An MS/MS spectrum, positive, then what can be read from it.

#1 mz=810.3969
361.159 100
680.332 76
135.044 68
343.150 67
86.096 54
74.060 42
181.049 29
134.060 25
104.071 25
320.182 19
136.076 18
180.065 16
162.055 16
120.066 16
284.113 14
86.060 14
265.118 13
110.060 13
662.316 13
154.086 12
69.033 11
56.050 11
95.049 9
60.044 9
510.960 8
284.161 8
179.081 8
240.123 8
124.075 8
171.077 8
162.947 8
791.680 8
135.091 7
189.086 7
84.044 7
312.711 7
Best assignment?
Fragments with one fitting formula: 136.076 C8H10NO+, 135.091 C8H11N2+, 124.075 C7H10NO+, 120.066 C4H10NO3+, 110.060 C6H8NO+, 104.071 C4H10NO2+, 95.049 C6H7O+, 86.096 C5H12N+, 86.060 C4H8NO+, 84.044 C4H6NO+, 74.060 C3H8NO+, 69.033 C4H5O+, 60.044 C2H6NO+, 56.050 C3H6N+. Commonly read as 136.076 (tyrosine immonium), 86.096 (leucine or isoleucine immonium), though other structures fit. Formula: undetermined. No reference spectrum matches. RT 198 s.

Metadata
Sample origin: Mus musculus
Acquired on: Q Exactive
Extract: 70% methanol
Genotype: heterozygous Baat knockout
Material: feces
Project: BAAT knockout mouse metabolome
Tags: Mouse, bile acid, BAAT
